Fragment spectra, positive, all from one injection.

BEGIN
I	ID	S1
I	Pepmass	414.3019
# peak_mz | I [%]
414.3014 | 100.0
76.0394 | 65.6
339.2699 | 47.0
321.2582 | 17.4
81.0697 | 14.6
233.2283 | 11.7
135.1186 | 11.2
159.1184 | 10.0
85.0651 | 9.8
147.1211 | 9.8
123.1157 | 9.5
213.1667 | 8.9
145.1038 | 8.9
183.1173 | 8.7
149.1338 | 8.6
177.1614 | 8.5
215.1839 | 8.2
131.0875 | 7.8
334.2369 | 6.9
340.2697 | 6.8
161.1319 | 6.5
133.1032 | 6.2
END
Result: Precursor loses C2H5NO2 to 339.2699. Composition C26H40NO3+; not identified further. A better scan would help confirm this. Eluted at 414 s.

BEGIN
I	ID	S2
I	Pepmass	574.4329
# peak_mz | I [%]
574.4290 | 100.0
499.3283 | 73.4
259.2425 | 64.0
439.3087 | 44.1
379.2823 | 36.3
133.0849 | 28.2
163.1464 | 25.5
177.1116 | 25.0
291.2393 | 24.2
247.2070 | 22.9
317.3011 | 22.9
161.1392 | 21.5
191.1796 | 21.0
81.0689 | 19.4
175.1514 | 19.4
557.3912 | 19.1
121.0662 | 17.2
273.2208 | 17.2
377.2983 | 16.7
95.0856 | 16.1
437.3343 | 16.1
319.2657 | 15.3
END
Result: By mass alone: 161.1392 C6H17N4O+, 95.0856 C7H11+, 81.0689 C6H9+. Eluted at 413 s.

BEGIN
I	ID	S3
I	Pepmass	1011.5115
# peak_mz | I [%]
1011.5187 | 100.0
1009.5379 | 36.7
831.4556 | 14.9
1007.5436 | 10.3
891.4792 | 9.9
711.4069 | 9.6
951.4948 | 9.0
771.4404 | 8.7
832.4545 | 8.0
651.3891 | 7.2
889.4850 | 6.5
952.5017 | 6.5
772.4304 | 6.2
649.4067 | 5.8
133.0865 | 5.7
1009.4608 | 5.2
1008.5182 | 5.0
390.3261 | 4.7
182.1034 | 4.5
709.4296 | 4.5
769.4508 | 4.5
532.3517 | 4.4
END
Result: Ion formula probably C49H80NaO20+. A better scan would help confirm this. Eluted at 410 s.

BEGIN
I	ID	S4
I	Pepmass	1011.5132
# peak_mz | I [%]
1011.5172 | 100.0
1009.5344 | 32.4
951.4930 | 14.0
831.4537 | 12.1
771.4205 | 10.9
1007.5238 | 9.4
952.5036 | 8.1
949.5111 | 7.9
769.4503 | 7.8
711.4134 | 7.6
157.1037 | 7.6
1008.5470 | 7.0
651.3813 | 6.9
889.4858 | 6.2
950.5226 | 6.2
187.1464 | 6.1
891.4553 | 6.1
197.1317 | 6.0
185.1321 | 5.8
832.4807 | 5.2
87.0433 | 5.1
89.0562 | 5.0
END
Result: Precursor loses C2H4O2 to 951.4930. Peaks explained: 949.5111 C48H78NaO17+, 889.4858 C46H74NaO15+, 771.4205 C32H67O20+. Ion formula probably C49H80NaO20+. Eluted at 409 s.

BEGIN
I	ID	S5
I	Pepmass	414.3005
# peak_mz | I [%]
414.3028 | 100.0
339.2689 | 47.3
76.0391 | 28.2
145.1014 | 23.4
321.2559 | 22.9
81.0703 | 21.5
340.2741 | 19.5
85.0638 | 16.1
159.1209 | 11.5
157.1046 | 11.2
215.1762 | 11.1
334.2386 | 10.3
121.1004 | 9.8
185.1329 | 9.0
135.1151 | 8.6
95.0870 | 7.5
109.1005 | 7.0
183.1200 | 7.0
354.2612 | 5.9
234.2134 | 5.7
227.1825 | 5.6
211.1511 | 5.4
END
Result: Precursor loses C2H5NO2 to 339.2689. Ranked ion formulas (unconfirmed): C26H40NO3+ 0.78. Assuming C26H40NO3+: assigned ions: 339.2689 C24H35O+, 76.0391 C2H6NO2+. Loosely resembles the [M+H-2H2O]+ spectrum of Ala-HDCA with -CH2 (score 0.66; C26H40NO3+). Eluted at 413 s.

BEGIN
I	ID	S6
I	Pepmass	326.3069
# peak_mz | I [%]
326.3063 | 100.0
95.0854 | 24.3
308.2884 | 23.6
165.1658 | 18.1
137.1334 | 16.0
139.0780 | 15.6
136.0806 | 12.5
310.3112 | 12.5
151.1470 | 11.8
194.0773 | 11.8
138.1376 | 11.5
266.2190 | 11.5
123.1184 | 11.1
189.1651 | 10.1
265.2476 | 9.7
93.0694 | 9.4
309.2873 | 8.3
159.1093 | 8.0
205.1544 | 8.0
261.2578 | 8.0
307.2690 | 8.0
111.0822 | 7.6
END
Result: Fragments: 261.2578 C19H33+, 151.1470 C11H19+, 95.0854 C7H11+, 93.0694 C7H9+. Ion formula probably C20H40NO2+. Eluted at 413 s.

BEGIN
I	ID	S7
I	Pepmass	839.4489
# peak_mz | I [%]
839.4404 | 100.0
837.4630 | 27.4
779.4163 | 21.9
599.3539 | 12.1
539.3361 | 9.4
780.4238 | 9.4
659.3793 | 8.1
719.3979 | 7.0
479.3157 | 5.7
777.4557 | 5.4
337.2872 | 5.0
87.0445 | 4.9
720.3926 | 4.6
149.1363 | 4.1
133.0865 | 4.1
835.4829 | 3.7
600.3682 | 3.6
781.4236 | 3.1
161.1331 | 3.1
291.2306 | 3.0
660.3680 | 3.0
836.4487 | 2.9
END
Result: By mass alone: 161.1331 C12H17+, 87.0445 C4H7O2+. Eluted at 415 s.

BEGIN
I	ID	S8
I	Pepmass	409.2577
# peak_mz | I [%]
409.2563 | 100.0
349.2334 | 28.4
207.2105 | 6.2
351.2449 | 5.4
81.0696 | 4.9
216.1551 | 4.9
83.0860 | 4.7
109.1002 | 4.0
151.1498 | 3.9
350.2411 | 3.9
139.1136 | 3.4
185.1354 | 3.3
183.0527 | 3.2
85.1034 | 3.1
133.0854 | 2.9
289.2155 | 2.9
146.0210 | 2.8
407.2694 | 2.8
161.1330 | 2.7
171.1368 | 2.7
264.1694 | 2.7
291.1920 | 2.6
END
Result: Main product ions: 289.2155 C19H29O2+, 207.2105 C15H27+, 161.1330 C12H17+, 109.1002 C8H13+, 83.0860 C6H11+, 81.0696 C6H9+. Ion formula probably C23H37O6+. Eluted at 411 s.

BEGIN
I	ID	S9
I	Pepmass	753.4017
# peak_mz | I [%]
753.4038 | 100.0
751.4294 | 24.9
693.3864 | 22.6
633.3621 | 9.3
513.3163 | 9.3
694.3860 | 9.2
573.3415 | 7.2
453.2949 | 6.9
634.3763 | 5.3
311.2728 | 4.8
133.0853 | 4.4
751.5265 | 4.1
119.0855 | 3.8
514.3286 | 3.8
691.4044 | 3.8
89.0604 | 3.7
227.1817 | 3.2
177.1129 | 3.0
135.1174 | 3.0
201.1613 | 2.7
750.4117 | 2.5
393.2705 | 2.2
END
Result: By mass alone: 135.1174 C10H15+, 119.0855 C9H11+, 89.0604 C4H9O2+. Eluted at 413 s.

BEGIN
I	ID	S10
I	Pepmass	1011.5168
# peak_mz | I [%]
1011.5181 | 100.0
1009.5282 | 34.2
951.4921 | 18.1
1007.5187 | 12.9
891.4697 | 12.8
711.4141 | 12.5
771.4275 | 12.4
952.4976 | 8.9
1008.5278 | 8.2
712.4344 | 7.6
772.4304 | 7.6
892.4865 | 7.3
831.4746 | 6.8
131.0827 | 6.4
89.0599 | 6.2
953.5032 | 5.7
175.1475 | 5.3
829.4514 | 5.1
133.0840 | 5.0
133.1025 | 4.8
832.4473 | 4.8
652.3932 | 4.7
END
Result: Precursor loses C2H4O2 to 951.4921. Ion formula probably C49H80NaO20+. A better scan would help confirm this. Eluted at 411 s.

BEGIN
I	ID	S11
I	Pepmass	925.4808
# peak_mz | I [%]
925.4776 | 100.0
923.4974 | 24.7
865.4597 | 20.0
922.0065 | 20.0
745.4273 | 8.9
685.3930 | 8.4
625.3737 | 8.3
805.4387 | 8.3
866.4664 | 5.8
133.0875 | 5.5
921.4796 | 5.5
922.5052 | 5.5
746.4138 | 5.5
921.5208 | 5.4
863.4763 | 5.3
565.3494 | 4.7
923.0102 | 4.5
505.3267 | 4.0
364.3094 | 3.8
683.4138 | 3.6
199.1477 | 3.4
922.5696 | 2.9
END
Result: Precursor loses C2H4O2 to 865.4597. Ion formula probably C45H74NaO18+. A better scan would help confirm this. Eluted at 410 s.

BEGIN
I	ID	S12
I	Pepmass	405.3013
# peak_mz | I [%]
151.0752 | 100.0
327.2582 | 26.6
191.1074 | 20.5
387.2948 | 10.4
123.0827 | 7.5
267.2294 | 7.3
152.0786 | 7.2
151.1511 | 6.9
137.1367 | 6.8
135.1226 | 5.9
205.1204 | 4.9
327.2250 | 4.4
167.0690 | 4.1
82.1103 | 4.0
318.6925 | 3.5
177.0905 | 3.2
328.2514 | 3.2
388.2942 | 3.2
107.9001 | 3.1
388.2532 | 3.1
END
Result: Peaks explained: 191.1074 C12H15O2+, 167.0690 C9H11O3+, 151.0752 C9H11O2+. Tentatively 11'-Carboxy-gamma-chromanol, Cc1c(O)cc2c(c1C)OC(C)(CCCC(C)CCCC(C)CCC(=O)O)CC2 or a related isomer (C25H40O4, [M+H]+). Eluted at 409 s.
Structure candidates for C25H40O4 [M+H]+, most likely first: 0.68 11'-Carboxy-gamma-chromanol, Cc1c(O)cc2c(c1C)OC(C)(CCCC(C)CCCC(C)CCC(=O)O)CC2; 0.32 something else

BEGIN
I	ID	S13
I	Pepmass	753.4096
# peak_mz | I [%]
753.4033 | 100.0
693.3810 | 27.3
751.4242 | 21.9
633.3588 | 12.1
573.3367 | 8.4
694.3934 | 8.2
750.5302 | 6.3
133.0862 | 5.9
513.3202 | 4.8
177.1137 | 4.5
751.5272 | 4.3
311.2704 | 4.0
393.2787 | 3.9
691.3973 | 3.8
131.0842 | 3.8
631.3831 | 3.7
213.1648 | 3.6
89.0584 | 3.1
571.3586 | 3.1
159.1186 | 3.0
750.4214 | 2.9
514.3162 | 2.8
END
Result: Not annotated. Eluted at 414 s.

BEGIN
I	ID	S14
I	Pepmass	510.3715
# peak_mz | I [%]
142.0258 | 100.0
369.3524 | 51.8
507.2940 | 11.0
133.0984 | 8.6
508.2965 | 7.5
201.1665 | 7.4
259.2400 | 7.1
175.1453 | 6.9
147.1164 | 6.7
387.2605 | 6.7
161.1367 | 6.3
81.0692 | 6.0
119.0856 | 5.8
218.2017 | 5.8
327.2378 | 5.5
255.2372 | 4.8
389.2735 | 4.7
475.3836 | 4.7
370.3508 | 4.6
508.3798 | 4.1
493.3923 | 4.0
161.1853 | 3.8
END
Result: Precursor loses C2H8NO4P to 369.3524. Assigned ions: 369.3524 C27H45+, 259.2400 C19H31+, 147.1164 C11H15+, 142.0258 C2H9NO4P+, 119.0856 C9H11+, 81.0692 C6H9+. Tentatively CC(C)CCCC(C)C1CCC2C3CC=C4CC(OP(=O)(O)OCCN)CCC4(C)C3CCC12C or a related isomer (C29H52NO4P, [M+H]+). Class: Steroids and steroid derivatives. Eluted at 415 s.
Structure candidates for C29H52NO4P [M+H]+, most likely first: 0.43 CC(C)CCCC(C)C1CCC2C3CC=C4CC(OP(=O)(O)OCCN)CCC4(C)C3CCC12C; 0.57 something else

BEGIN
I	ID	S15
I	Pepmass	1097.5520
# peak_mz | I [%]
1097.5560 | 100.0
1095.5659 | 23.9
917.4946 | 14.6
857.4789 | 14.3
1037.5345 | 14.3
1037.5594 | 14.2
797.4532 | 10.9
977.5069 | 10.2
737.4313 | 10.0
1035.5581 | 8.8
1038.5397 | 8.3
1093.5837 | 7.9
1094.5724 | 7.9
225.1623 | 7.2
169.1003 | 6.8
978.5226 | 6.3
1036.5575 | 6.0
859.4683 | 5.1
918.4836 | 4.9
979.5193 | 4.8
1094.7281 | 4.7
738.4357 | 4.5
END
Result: Ion formula probably C53H86NaO22+. A better scan would help confirm this. Eluted at 414 s.

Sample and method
Source: Homo sapiens
Acquired on: maXis
Study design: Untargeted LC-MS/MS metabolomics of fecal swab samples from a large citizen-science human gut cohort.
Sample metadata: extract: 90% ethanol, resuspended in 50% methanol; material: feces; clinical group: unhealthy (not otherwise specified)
Dataset: AmericanGut3K dataset
Keywords: Fecal
